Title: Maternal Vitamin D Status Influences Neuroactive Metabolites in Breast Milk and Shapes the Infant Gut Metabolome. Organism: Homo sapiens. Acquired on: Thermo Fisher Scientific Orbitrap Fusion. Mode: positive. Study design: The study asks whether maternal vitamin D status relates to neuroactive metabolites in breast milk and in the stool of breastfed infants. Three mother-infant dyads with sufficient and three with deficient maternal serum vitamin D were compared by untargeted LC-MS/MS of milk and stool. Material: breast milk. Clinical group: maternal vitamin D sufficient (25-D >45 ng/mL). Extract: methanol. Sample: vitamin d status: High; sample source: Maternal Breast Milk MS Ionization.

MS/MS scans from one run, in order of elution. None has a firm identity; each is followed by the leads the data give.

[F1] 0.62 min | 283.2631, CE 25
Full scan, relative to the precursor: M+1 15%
69.0699 | 1954 (C5H9+) / 71.0855 | 1599 (C5H11+) / 81.0699 | 2197 (C6H9+) / 95.0856 | 3416 (C7H11+ (loss of C11H24O2)) / 97.1012 | 1967 (C7H13+ (loss of C11H22O2)) / 121.1010 | 2448 (C9H13+ (loss of C9H22O2)) / 202.0777 | 5088 / 247.2420 | 1492 (C18H31+ (loss of 2 H2O)) / 265.2526 | 1448 (C18H33O+ (loss of H2O)) / 283.2633 | 10000 (C18H35O2+ (precursor))
Best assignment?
C18H35O2+; most likely C18H34O2 as [M+H]+. No structure assigned. Class: Fatty Acyls.

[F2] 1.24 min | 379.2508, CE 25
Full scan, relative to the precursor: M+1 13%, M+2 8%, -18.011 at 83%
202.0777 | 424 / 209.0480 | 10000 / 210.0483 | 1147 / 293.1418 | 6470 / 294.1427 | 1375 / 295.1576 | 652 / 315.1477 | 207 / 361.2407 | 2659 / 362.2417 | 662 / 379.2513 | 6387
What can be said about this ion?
Neutral losses: H2O to 361.2407. Tentative formulas, best first: C19H39O5S+ (58% of fragment height). If right, neutral C19H38O5S, [M+H]+. Assuming C19H39O5S+: fragment formulas: 361.2407 C19H37O4S+, 295.1576 C13H27O5S+, 293.1418 C13H25O5S+, 209.0480 C7H13O5S+. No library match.

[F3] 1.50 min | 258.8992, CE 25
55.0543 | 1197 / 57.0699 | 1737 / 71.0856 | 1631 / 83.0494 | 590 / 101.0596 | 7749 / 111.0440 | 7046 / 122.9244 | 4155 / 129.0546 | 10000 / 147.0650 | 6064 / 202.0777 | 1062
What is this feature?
Small ions: 57.0699 C4H9+, 55.0543 C4H7+. No confident formula. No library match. The spectrum may be mixed.

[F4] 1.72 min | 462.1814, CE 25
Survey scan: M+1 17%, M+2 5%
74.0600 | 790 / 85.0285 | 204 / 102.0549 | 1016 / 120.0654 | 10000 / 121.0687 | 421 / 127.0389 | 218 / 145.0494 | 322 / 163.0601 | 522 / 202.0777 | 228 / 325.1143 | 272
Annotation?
Small ions: 163.0601 C6H11O5+, 120.0654 C4H10NO3+, 102.0549 C4H8NO2+, 74.0600 C3H8NO+. Tentative formulas, best first: C16H32NO14+ (93% of fragment height). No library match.

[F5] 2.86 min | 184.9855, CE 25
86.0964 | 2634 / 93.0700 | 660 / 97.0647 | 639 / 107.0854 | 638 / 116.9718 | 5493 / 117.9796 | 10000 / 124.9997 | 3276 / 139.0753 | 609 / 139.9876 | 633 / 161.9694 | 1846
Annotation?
Likely inorganic or metal-containing ion. The spectrum may be mixed.

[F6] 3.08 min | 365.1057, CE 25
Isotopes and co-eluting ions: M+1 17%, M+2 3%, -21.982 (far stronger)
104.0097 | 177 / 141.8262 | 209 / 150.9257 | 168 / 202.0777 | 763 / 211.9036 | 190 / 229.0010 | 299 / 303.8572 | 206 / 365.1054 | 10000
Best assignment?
Tentative composition C12H22NaO11+. This ion alone may not settle the call.

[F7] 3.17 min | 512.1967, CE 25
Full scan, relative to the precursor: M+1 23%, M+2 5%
138.0549 | 3506 (C7H8NO2+) / 139.9819 | 521 (CH2NO7+) / 168.0653 | 1592 (C8H10NO3+) / 186.0760 | 1077 (C8H12NO4+) / 202.0777 | 2058 / 204.0867 | 10000 (C8H14NO5+) / 205.0897 | 612 / 329.7125 | 583 / 345.1961 | 532 / 366.1411 | 1249
What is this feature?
Tentatively globo-H, CC(=O)NC1C(O)OC(CO)C(O)C1OC1OC(CO)C(O)C(O)C1OC1OC(C)C(O)C(O)C1O or a related isomer (C20H35NO15, [M+H-H2O]+). Class: Organooxygen compounds.
Chance of each structure for C20H35NO15 [M+H-H2O]+: globo-H, CC(=O)NC1C(O)OC(CO)C(O)C1OC1OC(CO)C(O)C(O)C1OC1OC(C)C(O)C(O)C1O, p=0.18; Glycan Le-X Trisaccharide, CC(=O)NC1C(O)OC(CO)C(OC2OC(CO)C(O)C(O)C2O)C1OC1OC(C)C(O)C(O)C1O, p=0.08; Glycan Le-A Trisaccharide, CC(=O)NC1C(O)OC(CO)C(OC2OC(C)C(O)C(O)C2O)C1OC1OC(CO)C(O)C(O)C1O, p=0.06; none of these, p=0.68

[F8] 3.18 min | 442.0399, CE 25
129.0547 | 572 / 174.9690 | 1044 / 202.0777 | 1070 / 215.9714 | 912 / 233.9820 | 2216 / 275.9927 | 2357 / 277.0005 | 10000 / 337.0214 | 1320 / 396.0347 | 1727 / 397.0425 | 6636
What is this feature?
Neutral losses: CH2O2 to 396.0347. Small ions: 129.0547 C6H9O3+. Tentative formulas, best first: C12H16N3O13S+ (97% of fragment height). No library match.

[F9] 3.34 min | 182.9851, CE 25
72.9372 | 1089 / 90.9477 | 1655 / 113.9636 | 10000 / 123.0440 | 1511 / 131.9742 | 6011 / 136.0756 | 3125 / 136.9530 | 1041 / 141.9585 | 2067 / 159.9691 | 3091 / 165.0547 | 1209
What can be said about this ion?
No confident formula. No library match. The spectrum may be mixed.

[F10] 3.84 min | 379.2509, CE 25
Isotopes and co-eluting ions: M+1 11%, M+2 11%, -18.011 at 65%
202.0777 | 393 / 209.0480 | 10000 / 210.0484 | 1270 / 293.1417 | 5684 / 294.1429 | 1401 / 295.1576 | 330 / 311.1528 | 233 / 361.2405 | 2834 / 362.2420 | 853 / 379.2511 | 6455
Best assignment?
Neutral losses: H2O to 361.2405. Tentative formulas, best first: C19H39O5S+ (62% of fragment height). If right, neutral C19H38O5S, [M+H]+. Assuming C19H39O5S+: peaks explained: 361.2405 C19H37O4S+, 293.1417 C13H25O5S+, 209.0480 C7H13O5S+. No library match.

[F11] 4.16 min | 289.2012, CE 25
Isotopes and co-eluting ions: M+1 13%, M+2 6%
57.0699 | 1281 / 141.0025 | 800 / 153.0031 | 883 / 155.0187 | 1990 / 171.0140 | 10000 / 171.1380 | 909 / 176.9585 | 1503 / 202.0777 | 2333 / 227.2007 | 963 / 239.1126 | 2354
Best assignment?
Small ions: 171.1380 C10H19O2+, 57.0699 C4H9+. No confident formula. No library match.

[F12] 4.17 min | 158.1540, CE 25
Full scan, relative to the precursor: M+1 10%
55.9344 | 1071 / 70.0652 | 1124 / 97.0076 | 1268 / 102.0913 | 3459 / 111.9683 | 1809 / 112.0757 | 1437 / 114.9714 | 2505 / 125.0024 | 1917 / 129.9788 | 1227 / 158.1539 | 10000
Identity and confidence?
Tentative composition C9H20NO+.

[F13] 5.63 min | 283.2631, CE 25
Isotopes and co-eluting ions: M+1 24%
69.0701 | 1780 (C5H9+) / 81.0700 | 1902 (C6H9+) / 83.0856 | 1848 (C6H11+) / 95.0856 | 3171 (C7H11+ (loss of C11H24O2)) / 97.1013 | 1587 (C7H13+ (loss of C11H22O2)) / 107.0856 | 1532 (C8H11+ (loss of C10H24O2)) / 109.1011 | 1991 (C8H13+ (loss of C10H22O2)) / 135.1169 | 1960 (C10H15+ (loss of C8H20O2)) / 202.0777 | 3872 / 283.2634 | 10000 (C18H35O2+ (precursor))
Annotation?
C18H35O2+; most likely C18H34O2 as [M+H]+. No structure assigned.

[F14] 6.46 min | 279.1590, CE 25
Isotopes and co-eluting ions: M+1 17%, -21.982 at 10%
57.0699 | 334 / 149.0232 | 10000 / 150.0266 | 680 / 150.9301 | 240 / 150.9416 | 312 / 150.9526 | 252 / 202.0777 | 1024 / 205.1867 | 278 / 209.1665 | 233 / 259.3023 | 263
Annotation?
Tentative formulas, best first: C16H23O4+ (43% of fragment height). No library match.

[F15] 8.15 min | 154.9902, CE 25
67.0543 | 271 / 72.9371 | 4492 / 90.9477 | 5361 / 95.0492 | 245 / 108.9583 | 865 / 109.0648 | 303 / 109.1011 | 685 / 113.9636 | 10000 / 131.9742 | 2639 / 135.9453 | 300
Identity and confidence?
Likely inorganic or metal-containing ion. The spectrum may be mixed.

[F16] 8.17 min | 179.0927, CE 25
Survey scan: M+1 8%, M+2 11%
68.0495 | 723 (C4H6N+ (loss of C4H5N3O)) / 95.0603 | 3115 (C5H7N2+ (loss of C3H4N2O)) / 96.0555 | 438 (C4H6N3+ (loss of C4H5NO)) / 108.0443 | 1213 (C6H6NO+ (loss of C2H5N3)) / 110.0711 | 524 (C5H8N3+ (loss of C3H3NO)) / 120.0556 | 724 (C6H6N3+ (loss of C2H5NO)) / 134.0599 | 395 / 137.0821 | 10000 (C6H9N4+ (loss of C2H2O)) / 152.0705 | 781 / 179.0925 | 2581 (C8H11N4O+ (precursor))
Which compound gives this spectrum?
C8H11N4O+; most likely C8H10N4O as [M+H]+. No structure assigned.

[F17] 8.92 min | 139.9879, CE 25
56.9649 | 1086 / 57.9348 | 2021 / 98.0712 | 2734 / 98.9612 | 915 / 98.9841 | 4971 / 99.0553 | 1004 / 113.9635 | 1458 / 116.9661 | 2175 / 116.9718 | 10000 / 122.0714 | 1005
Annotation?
Likely inorganic or metal-containing ion. The spectrum may be mixed.

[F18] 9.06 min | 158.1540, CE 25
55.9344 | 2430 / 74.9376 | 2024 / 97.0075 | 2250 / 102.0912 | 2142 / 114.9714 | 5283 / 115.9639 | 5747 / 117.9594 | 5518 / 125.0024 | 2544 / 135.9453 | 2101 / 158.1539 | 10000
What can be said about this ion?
Tentative composition C9H20NO+. The call may need more than this one scan. Some main peaks are unassigned, so the spectrum may be mixed. The spectrum may be mixed.

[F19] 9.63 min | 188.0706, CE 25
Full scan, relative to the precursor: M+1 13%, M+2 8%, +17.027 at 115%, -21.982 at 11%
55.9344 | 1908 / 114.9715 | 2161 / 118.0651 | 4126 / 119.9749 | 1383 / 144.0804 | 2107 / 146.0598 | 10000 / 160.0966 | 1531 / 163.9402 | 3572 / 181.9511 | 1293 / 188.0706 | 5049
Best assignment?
The ion is C11H10NO2+.

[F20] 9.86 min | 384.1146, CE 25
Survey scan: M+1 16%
79.0632 | 266 / 129.0545 | 266 / 136.0618 | 293 / 139.0420 | 279 / 162.0776 | 583 (C7H8N5+) / 202.0777 | 912 / 234.0621 | 449 (C9H8N5O3+ (loss of C5H10O5)) / 252.0727 | 10000 (C9H10N5O4+ (loss of C5H8O4)) / 253.0757 | 742 / 384.1149 | 2296 (C14H18N5O8+ (precursor))
Annotation?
[M+H]+ of C14H17N5O8, probably S-N6-succinyladenosine, O=C(O)CC(Nc1ncnc2c1ncn2C1OC(CO)C(O)C1O)C(=O)O. Class: Purine nucleosides.
Chance of each structure for C14H17N5O8 [M+H]+: S-N6-succinyladenosine, O=C(O)CC(Nc1ncnc2c1ncn2C1OC(CO)C(O)C1O)C(=O)O, p=0.89; none of these, p=0.11

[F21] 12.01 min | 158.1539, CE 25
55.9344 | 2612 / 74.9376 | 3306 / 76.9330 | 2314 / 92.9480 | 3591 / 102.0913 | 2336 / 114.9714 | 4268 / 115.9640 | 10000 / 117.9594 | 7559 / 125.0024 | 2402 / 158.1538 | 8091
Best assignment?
Tentative composition C9H20NO+. The call may need more than this one scan. Some main peaks are unassigned, so the spectrum may be mixed. The spectrum may be mixed.

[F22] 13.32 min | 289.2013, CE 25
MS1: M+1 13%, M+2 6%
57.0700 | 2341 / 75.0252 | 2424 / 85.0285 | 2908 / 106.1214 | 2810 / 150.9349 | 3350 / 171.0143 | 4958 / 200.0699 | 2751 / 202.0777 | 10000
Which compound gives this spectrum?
Small ions: 85.0285 C4H5O2+, 57.0700 C4H9+. No confident formula. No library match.

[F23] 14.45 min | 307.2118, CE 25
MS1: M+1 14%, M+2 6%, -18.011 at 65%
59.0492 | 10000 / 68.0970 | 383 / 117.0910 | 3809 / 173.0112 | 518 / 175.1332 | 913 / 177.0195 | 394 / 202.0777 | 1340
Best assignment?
Tentative formulas, best first: C15H31O6+ (66% of fragment height). If right, neutral C15H30O6, [M+H]+. Assuming C15H31O6+: assigned ions: 175.1332 C9H19O3+, 117.0910 C6H13O2+, 59.0492 C3H7O+. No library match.

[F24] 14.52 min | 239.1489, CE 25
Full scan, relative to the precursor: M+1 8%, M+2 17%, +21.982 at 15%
61.8966 | 1465 / 87.9431 | 1453 / 89.0597 | 10000 (C4H9O2+ (loss of C6H14O4)) / 105.0334 | 2051 (C7H5O+ (loss of C3H18O5)) / 105.9155 | 1581 / 133.0859 | 4089 (C6H13O3+ (loss of C4H10O3)) / 199.7876 | 1577 / 202.0777 | 4336 / 236.2956 | 1812
Annotation?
[M+H]+ of C10H22O6; best candidate, uncertain: pentaethylene glycol, OCCOCCOCCOCCOCCO.
Chance of each structure for C10H22O6 [M+H]+: pentaethylene glycol, OCCOCCOCCOCCOCCO, p=0.51; none of these, p=0.49

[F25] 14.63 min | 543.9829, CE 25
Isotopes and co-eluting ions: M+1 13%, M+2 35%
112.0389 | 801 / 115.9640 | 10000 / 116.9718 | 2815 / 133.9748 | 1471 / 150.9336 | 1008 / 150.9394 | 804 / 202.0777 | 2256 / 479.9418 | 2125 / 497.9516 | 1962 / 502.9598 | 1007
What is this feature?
Likely inorganic or metal-containing ion.

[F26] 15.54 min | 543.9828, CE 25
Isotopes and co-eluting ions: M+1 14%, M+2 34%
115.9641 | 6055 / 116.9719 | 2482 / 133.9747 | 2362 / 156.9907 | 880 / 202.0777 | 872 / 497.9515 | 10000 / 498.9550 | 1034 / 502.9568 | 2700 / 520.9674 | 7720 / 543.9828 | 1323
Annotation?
Likely inorganic or metal-containing ion.

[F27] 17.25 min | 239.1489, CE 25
59.0492 | 5137 (C3H7O+ (loss of C7H16O5)) / 89.0597 | 5298 (C4H9O2+ (loss of C6H14O4)) / 95.1084 | 1046 / 105.0334 | 10000 (C7H5O+ (loss of C3H18O5)) / 133.0860 | 3081 (C6H13O3+ (loss of C4H10O3)) / 163.0753 | 8203 / 183.1945 | 1014 / 202.0777 | 2939 / 225.0552 | 1135 / 239.1491 | 1270 (C10H23O6+ (precursor))
What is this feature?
[M+H]+ of C10H22O6; best candidate, uncertain: pentaethylene glycol, OCCOCCOCCOCCOCCO. The spectrum may be mixed.
Chance of each structure for C10H22O6 [M+H]+: pentaethylene glycol, OCCOCCOCCOCCOCCO, p=0.51; none of these, p=0.49

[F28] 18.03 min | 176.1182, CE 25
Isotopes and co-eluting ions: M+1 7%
54.8946 | 355 / 57.0700 | 525 (C4H9+ (loss of C6H5N3)) / 90.9224 | 346 / 106.9918 | 363 / 120.0555 | 10000 (C6H6N3+ (loss of C4H8)) / 125.0024 | 414 / 134.0712 | 1129 (C7H8N3+ (loss of C3H6)) / 136.0215 | 1691 / 137.0721 | 343 / 176.1181 | 9272 (C10H14N3+ (precursor))
Annotation?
Tentative composition C10H14N3+. The call may need more than this one scan.

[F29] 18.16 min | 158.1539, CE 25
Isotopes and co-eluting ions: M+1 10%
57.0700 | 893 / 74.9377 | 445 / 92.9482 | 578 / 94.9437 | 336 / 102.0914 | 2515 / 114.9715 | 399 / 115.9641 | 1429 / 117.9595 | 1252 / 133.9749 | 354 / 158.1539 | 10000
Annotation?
The ion is C9H20NO+. A better scan would help confirm this.

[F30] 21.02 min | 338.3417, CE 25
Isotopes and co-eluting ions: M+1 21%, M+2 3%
69.0700 | 1254 (C5H9+) / 83.0856 | 1730 (C6H11+) / 95.0856 | 1099 (C7H11+) / 97.1012 | 1632 (C7H13+) / 135.1168 | 1055 (C10H15+) / 202.0777 | 1647 / 266.1822 | 1849 / 303.3048 | 1761 (C22H39+ (loss of H2O + NH3)) / 321.3151 | 2383 (C22H41O+ (loss of NH3)) / 338.3422 | 10000 (C22H44NO+ (precursor))
Which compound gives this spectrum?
A weak lead: FA 22:1 amide, C22H43NO, [M+H]+.

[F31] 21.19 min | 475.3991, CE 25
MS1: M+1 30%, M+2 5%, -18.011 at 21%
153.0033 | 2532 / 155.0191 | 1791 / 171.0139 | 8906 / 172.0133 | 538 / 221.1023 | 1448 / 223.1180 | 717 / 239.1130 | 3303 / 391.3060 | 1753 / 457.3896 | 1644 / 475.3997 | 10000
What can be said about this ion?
Neutral losses: H2O to 457.3896. No confident formula. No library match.

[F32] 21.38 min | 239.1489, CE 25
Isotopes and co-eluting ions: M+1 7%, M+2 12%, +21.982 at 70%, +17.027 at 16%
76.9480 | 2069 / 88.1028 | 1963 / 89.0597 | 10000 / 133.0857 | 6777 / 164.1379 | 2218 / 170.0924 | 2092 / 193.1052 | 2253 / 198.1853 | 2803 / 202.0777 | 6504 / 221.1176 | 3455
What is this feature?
[M+H]+ of C10H22O6; best candidate, uncertain: pentaethylene glycol, OCCOCCOCCOCCOCCO.

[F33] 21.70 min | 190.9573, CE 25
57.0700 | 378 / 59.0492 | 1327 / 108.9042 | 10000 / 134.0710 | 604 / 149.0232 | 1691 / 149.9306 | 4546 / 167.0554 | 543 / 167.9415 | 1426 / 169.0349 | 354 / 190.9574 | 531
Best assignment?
No confident formula. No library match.

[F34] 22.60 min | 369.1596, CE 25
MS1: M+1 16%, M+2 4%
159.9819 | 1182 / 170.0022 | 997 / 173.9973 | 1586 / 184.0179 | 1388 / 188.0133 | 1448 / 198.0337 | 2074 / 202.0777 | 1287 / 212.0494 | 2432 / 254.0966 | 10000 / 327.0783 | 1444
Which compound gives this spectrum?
No confident formula. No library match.
